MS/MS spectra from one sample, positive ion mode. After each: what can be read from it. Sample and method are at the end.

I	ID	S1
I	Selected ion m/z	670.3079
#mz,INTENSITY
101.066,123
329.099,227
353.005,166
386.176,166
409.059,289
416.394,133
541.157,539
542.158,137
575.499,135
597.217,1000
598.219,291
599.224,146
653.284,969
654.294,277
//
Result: Candidate ion formulas, none certain: C38H44N3O8+ (score 0.10, explains 85%). Retention time: 9.3 min.

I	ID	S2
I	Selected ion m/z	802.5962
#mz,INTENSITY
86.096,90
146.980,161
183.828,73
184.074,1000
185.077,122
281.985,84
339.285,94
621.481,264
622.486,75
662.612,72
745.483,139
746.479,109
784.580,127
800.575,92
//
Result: Ion formula probably C44H85NO9P+. Class: Glycerophospholipids. Confidence 0.80. Retention time: 9.3 min.
Peaks:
- 784.580 = C44H83NO8P+ loss of H2O
- 339.285 = C21H39O3+
- 86.096 = C5H12N+

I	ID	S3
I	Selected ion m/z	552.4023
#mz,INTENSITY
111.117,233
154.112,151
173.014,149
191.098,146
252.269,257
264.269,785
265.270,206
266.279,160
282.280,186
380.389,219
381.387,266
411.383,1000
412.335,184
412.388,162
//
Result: Ion formula probably C28H59NO7P+. Retention time: 9.3 min.

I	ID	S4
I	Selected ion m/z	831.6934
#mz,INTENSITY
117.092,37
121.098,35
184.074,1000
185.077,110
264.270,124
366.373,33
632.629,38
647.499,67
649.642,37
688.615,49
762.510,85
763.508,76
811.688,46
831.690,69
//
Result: Likely the lipid SM 42:1;O3 (C47H95N2O7P, [M+H]+). Confidence 0.74. Retention time: 9.5 min.
Peaks:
- 831.690 = precursor
- 647.499 = C36H72O7P+
- 264.270 = C18H34N+

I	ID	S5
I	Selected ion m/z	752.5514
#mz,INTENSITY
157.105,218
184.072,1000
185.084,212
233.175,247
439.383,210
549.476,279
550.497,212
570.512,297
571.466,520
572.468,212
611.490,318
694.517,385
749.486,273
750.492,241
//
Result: Ion formula probably C43H79NO7P+. Retention time: 9.6 min.
Peaks:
- 694.517 = C40H73NO6P+ loss of C3H6O
- 233.175 = C12H25O4+

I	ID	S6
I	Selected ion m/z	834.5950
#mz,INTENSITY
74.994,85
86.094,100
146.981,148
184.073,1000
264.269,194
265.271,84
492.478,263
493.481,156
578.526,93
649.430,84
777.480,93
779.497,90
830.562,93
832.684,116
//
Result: Tentatively the lipid PC 40:6 (C48H84NO8P, [M+H]+). Confidence 0.57. Retention time: 9.6 min.
Peaks:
- 492.478 = C32H62NO2+
- 264.269 = C18H34N+

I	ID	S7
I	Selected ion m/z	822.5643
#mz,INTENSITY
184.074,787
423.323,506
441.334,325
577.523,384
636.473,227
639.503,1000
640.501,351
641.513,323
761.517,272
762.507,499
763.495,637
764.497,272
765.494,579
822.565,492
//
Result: Likely the lipid PC 38:6;O (C46H80NO9P, [M+H]+). This scan alone may not settle the call. Confidence 0.70. Retention time: 9.6 min.
Peaks:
- 822.565 = precursor
- 762.507 = C43H73NO8P+ loss of C3H8O
- 636.473 = C37H67NO5P+

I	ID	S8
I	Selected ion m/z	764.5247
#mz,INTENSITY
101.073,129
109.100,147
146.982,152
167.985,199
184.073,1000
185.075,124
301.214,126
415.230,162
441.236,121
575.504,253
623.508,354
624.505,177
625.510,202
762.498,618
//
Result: Ion formula probably C43H75NO8P+. Class: Glycerophospholipids. Confidence 0.74. Retention time: 9.7 min.
Peaks:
- 624.505 = C37H71NO4P+
- 441.236 = C23H38O6P+
- 301.214 = C20H29O2+
- 146.982 = C4H4O4P+
- 109.100 = C8H13+

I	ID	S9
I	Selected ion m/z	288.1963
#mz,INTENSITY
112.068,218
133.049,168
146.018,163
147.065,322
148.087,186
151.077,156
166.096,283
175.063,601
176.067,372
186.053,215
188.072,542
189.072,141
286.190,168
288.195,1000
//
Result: Ion formula C18H26NO2+; adduct and structure open. Some main peaks are unassigned, so the spectrum may be mixed. Retention time: 9.9 min.

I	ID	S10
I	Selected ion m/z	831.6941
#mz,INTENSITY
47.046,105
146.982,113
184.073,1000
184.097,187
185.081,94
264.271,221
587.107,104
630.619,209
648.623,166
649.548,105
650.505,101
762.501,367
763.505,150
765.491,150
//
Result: Ion formula probably C47H96N2O7P+. Retention time: 10.2 min.
Peaks:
- 650.505 = C35H73NO7P+
- 649.548 = C37H78O6P+
- 630.619 = C42H80NO2+
- 185.081 = C9H13O4+
- 184.097 = C9H14NO3+

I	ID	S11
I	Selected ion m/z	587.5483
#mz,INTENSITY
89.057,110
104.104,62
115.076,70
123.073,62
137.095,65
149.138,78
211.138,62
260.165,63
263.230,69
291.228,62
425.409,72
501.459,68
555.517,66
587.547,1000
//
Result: Ion formula C36H72N2NaO2+; adduct and structure open. Another ion of the same compound would help confirm this. Retention time: 10.3 min.

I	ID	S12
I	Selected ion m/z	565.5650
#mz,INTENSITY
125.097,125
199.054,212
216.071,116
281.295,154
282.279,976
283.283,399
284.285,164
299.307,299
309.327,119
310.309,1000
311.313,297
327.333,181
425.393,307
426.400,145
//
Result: Tentatively N-[2-(hexadecanoylamino)ethyl]octadecanamide, CCCCCCCCCCCCCCCCCC(=O)NCCNC(=O)CCCCCCCCCCCCCCC or a related isomer (C36H72N2O2, [M+H]+). This scan alone may not settle the call. Confidence 0.69. Retention time: 10.3 min.
Peaks:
- 327.333 = C20H43N2O+
- 310.309 = C20H40NO+
- 309.327 = C20H41N2+
- 282.279 = C18H36NO+
- 281.295 = C18H37N2+
- 125.097 = C8H13O+
Structure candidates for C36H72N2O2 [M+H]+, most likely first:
- N-[2-(hexadecanoylamino)ethyl]octadecanamide, CCCCCCCCCCCCCCCCCC(=O)NCCNC(=O)CCCCCCCCCCCCCCC: 69%
- none of these: 31%

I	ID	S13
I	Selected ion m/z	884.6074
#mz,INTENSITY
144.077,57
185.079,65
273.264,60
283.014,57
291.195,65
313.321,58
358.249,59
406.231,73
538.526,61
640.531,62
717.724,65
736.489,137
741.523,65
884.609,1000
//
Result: Likely the lipid Hex2Cer 34:1;O2 (C46H87NO13, [M+Na]+). Another ion of the same compound would help confirm this. Confidence 0.71. Retention time: 10.4 min.
Peaks:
- 884.609 = precursor
- 736.489 = C39H71NNaO10+
- 640.531 = C39H71NNaO4+
- 291.195 = C18H27O3+
- 144.077 = C8H11NNa+

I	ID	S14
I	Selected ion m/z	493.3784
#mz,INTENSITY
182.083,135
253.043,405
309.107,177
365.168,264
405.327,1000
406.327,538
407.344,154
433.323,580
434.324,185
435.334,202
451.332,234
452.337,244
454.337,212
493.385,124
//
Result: Precursor loses C3H6 to 451.332. Retention time: 10.4 min.

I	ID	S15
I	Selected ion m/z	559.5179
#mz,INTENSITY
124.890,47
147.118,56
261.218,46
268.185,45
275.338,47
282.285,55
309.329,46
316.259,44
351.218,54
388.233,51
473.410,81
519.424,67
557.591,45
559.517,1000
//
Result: Ion formula probably C34H68N2NaO2+. Another ion of the same compound would help confirm this. Retention time: 10.5 min.

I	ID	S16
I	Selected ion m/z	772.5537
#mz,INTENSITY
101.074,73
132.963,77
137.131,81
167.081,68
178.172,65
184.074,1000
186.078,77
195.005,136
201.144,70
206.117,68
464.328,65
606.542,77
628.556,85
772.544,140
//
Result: Tentatively the lipid PC 34:3;O (C42H78NO9P, [M+H]+). This scan alone may not settle the call. Confidence 0.58. Retention time: 10.5 min.
Peaks:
- 772.544 = precursor
- 606.542 = C38H72NO4+
- 464.328 = C27H47NO3P+
- 206.117 = C12H16NO2+
- 137.131 = C10H17+

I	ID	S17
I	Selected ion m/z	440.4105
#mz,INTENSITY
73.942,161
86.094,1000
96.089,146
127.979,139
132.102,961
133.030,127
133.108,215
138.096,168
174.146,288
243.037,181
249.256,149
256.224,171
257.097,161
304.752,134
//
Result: Likely formula C27H53NO3 ([M+H]+, ion C27H54NO3+). Some main peaks are unassigned, so the spectrum may be mixed. Retention time: 10.5 min.

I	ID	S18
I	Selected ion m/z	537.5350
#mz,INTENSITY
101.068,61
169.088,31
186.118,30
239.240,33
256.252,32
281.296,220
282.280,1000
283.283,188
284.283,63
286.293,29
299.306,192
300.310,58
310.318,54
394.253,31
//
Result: Tentatively N-[2-(hexadecanoylamino)ethyl]hexadecanamide, CCCCCCCCCCCCCCCC(=O)NCCNC(=O)CCCCCCCCCCCCCCC or a related isomer (C34H68N2O2, [M+H]+). Class: Fatty Acyls. Confidence 0.64. Retention time: 10.5 min.
Peaks:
- 299.306 = C18H39N2O+
- 282.280 = C18H36NO+
- 281.296 = C18H37N2+
Structure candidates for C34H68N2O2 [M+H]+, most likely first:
- N-[2-(hexadecanoylamino)ethyl]hexadecanamide, CCCCCCCCCCCCCCCC(=O)NCCNC(=O)CCCCCCCCCCCCCCC: 64%
- none of these: 36%

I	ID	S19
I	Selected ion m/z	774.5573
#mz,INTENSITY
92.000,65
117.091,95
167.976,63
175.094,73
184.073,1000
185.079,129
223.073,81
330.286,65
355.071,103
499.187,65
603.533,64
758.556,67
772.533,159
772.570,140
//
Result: Ion formula probably C42H81NO9P+. This scan alone may not settle the call. Confidence 0.79. Retention time: 10.7 min.
Peaks:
- 603.533 = C39H71O4+
- 117.091 = C6H13O2+

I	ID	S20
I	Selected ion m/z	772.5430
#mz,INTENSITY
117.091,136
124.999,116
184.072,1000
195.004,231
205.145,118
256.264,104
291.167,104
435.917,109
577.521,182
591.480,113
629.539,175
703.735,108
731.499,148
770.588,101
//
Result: Tentatively the lipid PC 34:3;O (C42H78NO9P, [M+H]+). This scan alone may not settle the call. Confidence 0.67. Retention time: 10.9 min.
Peaks:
- 256.264 = C16H34NO+
- 195.004 = C5H8O6P+
- 124.999 = C2H6O4P+
- 117.091 = C6H13O2+

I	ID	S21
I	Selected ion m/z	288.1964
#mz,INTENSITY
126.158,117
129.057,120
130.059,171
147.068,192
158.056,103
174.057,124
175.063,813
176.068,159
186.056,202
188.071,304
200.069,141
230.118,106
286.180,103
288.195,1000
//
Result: Ion formula C18H26NO2+; adduct and structure open. Retention time: 11.0 min.

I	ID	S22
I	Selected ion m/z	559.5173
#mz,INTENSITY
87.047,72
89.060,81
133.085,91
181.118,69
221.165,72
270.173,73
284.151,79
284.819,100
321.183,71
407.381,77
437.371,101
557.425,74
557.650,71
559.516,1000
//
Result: Ion formula C34H68N2NaO2+; adduct and structure open. Another ion of the same compound would help confirm this. Retention time: 11.0 min.

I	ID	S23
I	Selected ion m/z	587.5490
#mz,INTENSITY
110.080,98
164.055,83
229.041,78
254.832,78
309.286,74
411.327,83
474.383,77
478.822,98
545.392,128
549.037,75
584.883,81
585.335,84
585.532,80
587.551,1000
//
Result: Ion formula probably C36H72N2NaO2+. Another ion of the same compound would help confirm this. Retention time: 11.1 min.

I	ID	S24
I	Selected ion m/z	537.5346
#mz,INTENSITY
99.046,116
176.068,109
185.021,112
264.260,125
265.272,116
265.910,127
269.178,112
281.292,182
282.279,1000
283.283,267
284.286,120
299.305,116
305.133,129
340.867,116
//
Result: Ion formula probably C34H69N2O2+. Retention time: 11.1 min.

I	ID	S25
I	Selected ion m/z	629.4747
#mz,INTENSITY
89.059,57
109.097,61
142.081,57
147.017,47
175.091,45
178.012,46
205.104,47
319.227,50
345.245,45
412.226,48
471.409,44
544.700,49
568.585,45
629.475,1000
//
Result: Ion formula probably C37H66NaO6+. Another ion of the same compound would help confirm this. Retention time: 11.2 min.

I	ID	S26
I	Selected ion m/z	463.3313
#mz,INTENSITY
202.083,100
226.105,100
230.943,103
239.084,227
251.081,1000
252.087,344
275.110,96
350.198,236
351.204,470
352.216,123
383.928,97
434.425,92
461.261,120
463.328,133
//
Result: Ion formula probably C30H43N2O2+. Confidence 0.60. Retention time: 11.2 min.
Peaks:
- 463.328 = precursor
- 351.204 = C22H27N2O2+
- 251.081 = C15H11N2O2+
- 239.084 = C19H11+
Structure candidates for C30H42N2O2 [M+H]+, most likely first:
- 1,4-bis(2-ethylhexylamino)anthracene-9,10-dione, CCCCC(CC)CNc1ccc(NCC(CC)CCCC)c2c1C(=O)c1ccccc1C2=O: 29%
- 1,4-bis(octylamino)anthracene-9,10-dione, CCCCCCCCNc1ccc(NCCCCCCCC)c2c1C(=O)c1ccccc1C2=O: 8%
- 1,5-bis(octylamino)anthracene-9,10-dione, CCCCCCCCNc1cccc2c1C(=O)c1cccc(NCCCCCCCC)c1C2=O: 4%
- 1-(2-ethylhexylamino)-4-(octylamino)anthracene-9,10-dione, CCCCCCCCNc1ccc(NCC(CC)CCCC)c2c1C(=O)c1ccccc1C2=O: 4%
- none of these: 55%

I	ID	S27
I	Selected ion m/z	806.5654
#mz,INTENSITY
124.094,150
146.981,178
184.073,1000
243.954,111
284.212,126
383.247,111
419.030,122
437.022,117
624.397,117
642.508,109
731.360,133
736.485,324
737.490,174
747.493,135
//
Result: Ion formula probably C46H81NO8P+. Confidence 0.57. Retention time: 11.3 min.
Peaks:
- 747.493 = C43H72O8P+ loss of C3H9N
- 736.485 = C41H71NO8P+ loss of C5H10
- 624.397 = C34H59NO7P+

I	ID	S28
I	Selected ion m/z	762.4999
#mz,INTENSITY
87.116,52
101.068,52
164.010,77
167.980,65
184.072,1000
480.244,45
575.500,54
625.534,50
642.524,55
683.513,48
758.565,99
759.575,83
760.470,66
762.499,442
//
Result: Ion formula probably C41H74NNaO8P+. Another ion of the same compound would help confirm this. Confidence 0.53. Retention time: 11.4 min.
Peaks:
- 762.499 = precursor
- 480.244 = C23H40NNaO6P+
- 167.980 = C4H4NNaO3P+
- 87.116 = C6H15+

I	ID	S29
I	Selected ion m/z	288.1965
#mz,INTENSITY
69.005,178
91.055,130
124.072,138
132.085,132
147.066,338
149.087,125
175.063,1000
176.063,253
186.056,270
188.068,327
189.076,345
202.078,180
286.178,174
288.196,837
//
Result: Ion formula C18H26NO2+; adduct and structure open. Some main peaks are unassigned, so the spectrum may be mixed. Retention time: 11.5 min.

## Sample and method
Organism listed for the study: Homo sapiens
Acquired on: maXis
Preparation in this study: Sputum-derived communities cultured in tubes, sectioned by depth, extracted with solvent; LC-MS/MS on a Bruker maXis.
This injection: material: sputum culture section; treatment: untreated
Study: 3D WinCF Tubes
